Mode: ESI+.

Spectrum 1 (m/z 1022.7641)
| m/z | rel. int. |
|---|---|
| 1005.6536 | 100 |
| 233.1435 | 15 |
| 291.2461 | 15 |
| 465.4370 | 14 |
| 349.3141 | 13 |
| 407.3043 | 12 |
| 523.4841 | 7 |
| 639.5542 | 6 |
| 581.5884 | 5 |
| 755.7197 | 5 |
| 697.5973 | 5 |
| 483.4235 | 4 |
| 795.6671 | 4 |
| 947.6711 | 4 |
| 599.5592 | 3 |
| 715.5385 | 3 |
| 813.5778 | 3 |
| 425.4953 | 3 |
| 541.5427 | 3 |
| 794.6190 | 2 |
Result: Tentative composition C51H108NO18+. This scan alone may not settle the call. Some main peaks are unassigned, so the spectrum may be mixed. RT 21.7 min.

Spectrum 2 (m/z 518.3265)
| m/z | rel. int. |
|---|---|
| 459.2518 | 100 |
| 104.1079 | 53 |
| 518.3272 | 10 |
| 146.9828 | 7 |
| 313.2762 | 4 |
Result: Likely the lipid LPC 16:0 (C24H50NO7P, [M+Na]+). Estimated probability 0.73. RT 22.9 min.
Annotated peaks: 104.1079 C5H14NO+ | 146.9828 C2H5NaO4P+ | 313.2762 C19H37O3+ | 459.2518 C21H41NaO7P+ loss of C3H9N | 518.3272 C24H50NNaO7P+ (precursor)

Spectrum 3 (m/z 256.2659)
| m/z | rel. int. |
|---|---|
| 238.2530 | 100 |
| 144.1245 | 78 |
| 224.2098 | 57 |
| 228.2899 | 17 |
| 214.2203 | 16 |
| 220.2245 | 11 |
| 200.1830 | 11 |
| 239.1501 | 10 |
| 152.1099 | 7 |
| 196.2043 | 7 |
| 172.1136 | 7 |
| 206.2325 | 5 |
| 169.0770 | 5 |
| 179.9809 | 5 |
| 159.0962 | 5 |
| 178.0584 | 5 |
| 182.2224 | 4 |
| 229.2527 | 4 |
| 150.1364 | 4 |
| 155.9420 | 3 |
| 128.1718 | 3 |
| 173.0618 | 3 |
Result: Tentative composition C16H34NO+. Some main peaks are unassigned, so the spectrum may be mixed. RT 22.3 min.

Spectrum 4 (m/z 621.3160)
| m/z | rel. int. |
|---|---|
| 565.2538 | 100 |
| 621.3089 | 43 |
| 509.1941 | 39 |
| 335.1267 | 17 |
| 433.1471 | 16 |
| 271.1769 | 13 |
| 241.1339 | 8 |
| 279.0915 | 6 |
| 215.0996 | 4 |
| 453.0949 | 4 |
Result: Likely formula C33H50O7P2 ([M+H]+, ion C33H51O7P2+). This scan alone may not settle the call. Estimated probability 0.89. RT 22.2 min.
Annotated peaks: 565.2538 C29H43O7P2+ loss of C4H8 | 621.3089 C33H51O7P2+ (precursor)
Chance of each structure for C33H50O7P2 [M+H]+: CC(C)(C)c1ccc(OP2OCC3(CO2)COP(=O)(Oc2ccc(C(C)(C)C)cc2C(C)(C)C)OC3)c(C(C)(C)C)c1 0.29 | CC(C)(C)c1ccc(OP2(=O)OCC3(CO2)COP(=O)(c2ccc(C(C)(C)C)cc2C(C)(C)C)OC3)c(C(C)(C)C)c1 (in silico) 0.03 | other 0.68

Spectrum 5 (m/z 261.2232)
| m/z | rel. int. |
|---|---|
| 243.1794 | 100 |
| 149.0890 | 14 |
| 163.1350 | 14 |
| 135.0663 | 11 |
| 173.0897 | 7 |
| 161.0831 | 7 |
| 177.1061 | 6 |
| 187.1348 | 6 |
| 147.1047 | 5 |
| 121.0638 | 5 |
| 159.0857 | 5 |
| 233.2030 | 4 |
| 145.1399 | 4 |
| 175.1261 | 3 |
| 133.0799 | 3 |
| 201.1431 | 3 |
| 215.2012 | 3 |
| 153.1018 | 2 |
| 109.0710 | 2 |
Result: The ion is C18H29O+. This scan alone may not settle the call. Some main peaks are unassigned, so the spectrum may be mixed. RT 21.8 min.

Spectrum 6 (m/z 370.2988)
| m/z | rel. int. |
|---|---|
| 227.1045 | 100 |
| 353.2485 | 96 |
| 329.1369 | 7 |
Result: The ion is C21H40NO4+. This scan alone may not settle the call. Some main peaks are unassigned, so the spectrum may be mixed. RT 21.4 min.

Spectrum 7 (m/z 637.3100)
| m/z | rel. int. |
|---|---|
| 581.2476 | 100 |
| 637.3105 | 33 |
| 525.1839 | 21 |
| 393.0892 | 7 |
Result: Mass differences fit C4H8 to 581.2476. Tentative formulas, best first: C33H49O10S+ 0.56. If right, neutral C33H48O10S, [M+H]+. Under C33H49O10S+: fragment formulas: 581.2476 C29H41O10S+, 525.1839 C25H33O10S+, 393.0892 C15H21O10S+. RT 22.7 min.

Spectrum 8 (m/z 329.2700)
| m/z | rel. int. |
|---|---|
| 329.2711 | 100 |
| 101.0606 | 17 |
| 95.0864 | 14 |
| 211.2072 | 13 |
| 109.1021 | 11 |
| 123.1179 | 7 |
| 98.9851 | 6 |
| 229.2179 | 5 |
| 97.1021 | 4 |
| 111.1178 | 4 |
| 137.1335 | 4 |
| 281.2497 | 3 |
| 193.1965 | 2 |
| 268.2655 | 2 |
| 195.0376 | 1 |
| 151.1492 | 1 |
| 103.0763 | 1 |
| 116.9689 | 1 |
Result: Small ions: 151.1492 C11H19+, 137.1335 C10H17+, 123.1179 C9H15+, 111.1178 C8H15+, 109.1021 C8H13+, 101.0606 C5H9O2+, 97.1021 C7H13+, 95.0864 C7H11+. RT 22.9 min.

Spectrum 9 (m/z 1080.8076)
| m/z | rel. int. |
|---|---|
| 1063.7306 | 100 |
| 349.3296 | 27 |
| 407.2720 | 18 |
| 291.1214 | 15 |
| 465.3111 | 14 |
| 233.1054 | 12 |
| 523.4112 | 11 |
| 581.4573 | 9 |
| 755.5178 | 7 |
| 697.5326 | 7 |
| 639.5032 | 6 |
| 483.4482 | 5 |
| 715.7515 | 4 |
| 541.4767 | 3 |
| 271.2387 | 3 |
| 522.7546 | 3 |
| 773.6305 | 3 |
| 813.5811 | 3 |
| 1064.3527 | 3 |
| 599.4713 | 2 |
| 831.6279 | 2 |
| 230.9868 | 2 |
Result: Tentative composition C54H114NO19+. This scan alone may not settle the call. Some main peaks are unassigned, so the spectrum may be mixed. RT 22.9 min.

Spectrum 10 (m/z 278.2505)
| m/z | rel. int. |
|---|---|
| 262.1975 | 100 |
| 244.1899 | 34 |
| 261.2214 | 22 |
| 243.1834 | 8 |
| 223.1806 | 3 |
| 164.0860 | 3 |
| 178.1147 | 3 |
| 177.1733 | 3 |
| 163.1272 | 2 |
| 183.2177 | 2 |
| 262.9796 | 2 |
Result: The ion is C18H32NO+. This scan alone may not settle the call. Some main peaks are unassigned, so the spectrum may be mixed. RT 22.5 min.

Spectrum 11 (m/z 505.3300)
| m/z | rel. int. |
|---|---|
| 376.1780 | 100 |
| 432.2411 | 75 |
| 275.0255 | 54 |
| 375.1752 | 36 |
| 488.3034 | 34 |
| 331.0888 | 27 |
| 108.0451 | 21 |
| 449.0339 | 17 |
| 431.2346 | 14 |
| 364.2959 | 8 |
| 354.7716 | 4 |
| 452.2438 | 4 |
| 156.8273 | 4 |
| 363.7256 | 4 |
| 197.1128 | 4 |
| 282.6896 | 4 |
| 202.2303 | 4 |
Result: Mass differences fit NH3 to 488.3034. Small ions: 108.0451 C6H6NO+. Tentative formulas, best first: C28H45N2O6+ 0.20. RT 22.7 min.

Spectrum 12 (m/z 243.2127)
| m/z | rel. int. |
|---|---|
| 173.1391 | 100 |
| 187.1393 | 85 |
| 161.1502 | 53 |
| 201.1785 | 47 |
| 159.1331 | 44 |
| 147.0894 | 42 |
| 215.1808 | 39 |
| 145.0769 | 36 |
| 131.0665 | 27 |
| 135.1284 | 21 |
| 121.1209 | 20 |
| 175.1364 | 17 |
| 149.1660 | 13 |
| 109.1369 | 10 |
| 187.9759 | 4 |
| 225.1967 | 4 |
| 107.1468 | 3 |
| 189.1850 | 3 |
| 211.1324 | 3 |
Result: Tentative composition C18H27+. Another ion of the same compound would help confirm this. Some main peaks are unassigned, so the spectrum may be mixed. RT 21.9 min.

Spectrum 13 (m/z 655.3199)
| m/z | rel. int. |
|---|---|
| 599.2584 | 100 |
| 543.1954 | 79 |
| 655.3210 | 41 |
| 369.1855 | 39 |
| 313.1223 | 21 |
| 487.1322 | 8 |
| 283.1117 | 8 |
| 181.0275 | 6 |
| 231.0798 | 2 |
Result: Tentative formulas, best first: C40H44N2NaO5+ 0.58. If right, neutral C40H44N2O5, [M+Na]+. Under C40H44N2NaO5+: fragments: 599.2584 C36H36N2NaO5+, 543.1954 C32H28N2NaO5+, 487.1322 C28H20N2NaO5+, 369.1855 C24H26NaO2+, 313.1223 C20H18NaO2+, 283.1117 C19H16NaO+, 181.0275 C10H6NaO2+. RT 22.0 min.

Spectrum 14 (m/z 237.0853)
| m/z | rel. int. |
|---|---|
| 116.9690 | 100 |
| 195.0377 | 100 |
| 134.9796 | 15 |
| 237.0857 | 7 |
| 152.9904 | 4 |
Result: Probably not a sample metabolite as such: calcium adduct ion, CaC8H21O3S+. Estimated probability 0.93. RT 22.3 min.

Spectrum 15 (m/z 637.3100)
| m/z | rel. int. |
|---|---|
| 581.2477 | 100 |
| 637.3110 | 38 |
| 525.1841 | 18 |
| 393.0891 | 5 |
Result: Mass differences fit C4H8 to 581.2477. Tentative formulas, best first: C33H49O10S+ 0.56. If right, neutral C33H48O10S, [M+H]+. Under C33H49O10S+: main product ions: 581.2477 C29H41O10S+, 525.1841 C25H33O10S+, 393.0891 C15H21O10S+. RT 21.7 min.

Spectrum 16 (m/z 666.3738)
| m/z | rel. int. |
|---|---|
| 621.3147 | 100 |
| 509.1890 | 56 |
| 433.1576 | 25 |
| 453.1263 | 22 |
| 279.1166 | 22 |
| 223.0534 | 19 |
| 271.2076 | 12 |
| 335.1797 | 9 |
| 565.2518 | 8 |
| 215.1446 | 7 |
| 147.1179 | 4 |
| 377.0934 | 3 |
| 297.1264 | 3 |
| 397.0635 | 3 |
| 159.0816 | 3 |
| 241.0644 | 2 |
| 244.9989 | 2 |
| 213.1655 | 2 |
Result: Mass differences fit C2H7N to 621.3147. Tentative formulas, best first: C35H58NO7P2+ 0.40. RT 22.1 min.

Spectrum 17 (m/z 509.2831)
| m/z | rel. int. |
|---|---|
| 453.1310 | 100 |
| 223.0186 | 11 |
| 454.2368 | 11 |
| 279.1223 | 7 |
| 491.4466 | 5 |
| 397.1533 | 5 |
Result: Tentative composition C29H43NaO4P+. Another ion of the same compound would help confirm this. RT 22.1 min.

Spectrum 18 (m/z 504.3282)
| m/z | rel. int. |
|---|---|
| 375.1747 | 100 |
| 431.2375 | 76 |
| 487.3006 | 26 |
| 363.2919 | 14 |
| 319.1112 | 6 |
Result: Tentative composition C29H47NO4P+. Estimated probability 0.59. RT 21.6 min.
Annotated peaks: 319.1112 C17H20O4P+ | 375.1747 C21H28O4P+ | 431.2375 C25H36O4P+ loss of C4H11N | 487.3006 C29H44O4P+ loss of NH3
Chance of each structure for C29H43O4P [M+NH4]+: CC(C)(C)c1cc2c(c(C(C)(C)C)c1)OP(=O)(O)Oc1c(cc(C(C)(C)C)cc1C(C)(C)C)C2 0.47 | other 0.53

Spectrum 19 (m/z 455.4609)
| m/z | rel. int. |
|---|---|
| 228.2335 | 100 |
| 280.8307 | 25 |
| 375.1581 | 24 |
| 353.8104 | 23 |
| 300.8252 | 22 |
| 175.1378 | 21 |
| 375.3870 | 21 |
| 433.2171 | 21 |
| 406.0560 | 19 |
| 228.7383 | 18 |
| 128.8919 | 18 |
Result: Tentative composition C28H59N2O2+. This scan alone may not settle the call. RT 21.6 min.

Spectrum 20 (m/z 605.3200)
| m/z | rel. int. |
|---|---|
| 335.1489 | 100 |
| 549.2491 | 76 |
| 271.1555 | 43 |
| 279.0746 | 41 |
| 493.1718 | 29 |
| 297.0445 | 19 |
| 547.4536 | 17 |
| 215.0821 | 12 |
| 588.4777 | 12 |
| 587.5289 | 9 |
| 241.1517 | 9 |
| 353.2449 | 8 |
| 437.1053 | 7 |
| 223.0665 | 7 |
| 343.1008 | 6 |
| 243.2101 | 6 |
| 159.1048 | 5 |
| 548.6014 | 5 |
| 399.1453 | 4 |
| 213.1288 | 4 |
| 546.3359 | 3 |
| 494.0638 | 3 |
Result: The ion is C33H51O6P2+. This scan alone may not settle the call. RT 22.8 min.

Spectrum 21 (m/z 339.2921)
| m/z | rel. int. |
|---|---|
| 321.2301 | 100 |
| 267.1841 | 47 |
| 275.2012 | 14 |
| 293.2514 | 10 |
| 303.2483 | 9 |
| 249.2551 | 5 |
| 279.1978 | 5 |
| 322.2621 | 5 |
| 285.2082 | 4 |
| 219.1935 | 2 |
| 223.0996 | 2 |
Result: The ion is C21H39O3+. This scan alone may not settle the call. Some main peaks are unassigned, so the spectrum may be mixed. RT 22.6 min.

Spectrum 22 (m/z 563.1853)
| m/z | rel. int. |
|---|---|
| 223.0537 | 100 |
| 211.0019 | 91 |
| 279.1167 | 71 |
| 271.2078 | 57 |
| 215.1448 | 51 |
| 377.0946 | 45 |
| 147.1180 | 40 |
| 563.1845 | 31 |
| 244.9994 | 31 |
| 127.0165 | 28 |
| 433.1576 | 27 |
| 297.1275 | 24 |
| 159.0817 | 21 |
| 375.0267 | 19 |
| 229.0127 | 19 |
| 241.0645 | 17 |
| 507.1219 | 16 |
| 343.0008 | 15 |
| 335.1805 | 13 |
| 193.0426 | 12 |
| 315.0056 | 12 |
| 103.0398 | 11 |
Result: Mass differences fit C4H8 to 507.1219. Tentative formulas, best first: C24H37O11P2+ 0.81. If right, neutral C24H36O11P2, [M+H]+. Under C24H37O11P2+: assigned ions: 507.1219 C20H29O11P2+, 433.1576 C19H31O7P2+, 377.0946 C15H23O7P2+, 375.0267 C10H17O11P2+, 343.0008 C9H13O10P2+, 335.1805 C19H28O3P+, 315.0056 C8H13O9P2+, 297.1275 C15H22O4P+, 279.1167 C15H20O3P+, 271.2078 C19H27O+, 244.9994 C5H11O7P2+, 241.0645 C11H14O4P+, 229.0127 C5H10O8P+, 223.0537 C11H12O3P+, 215.1448 C15H19O+, 211.0019 C5H8O7P+, 159.0817 C11H11O+, 147.1180 C11H15+, 127.0165 C2H8O4P+, 103.0398 C4H7O3+. RT 22.2 min.

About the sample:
Species: Mus musculus
MS platform: LTQ Orbitrap Velos
Preparation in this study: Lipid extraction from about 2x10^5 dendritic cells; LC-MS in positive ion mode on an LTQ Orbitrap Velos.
Run details: treatment: mock inoculum; material: dendritic cells; time: 12 h; method: lipidomics, positive mode, LTQ Orbitrap Velos
Study: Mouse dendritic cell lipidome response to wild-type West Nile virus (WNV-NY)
Tags: omics, proteomics, West Nile virus
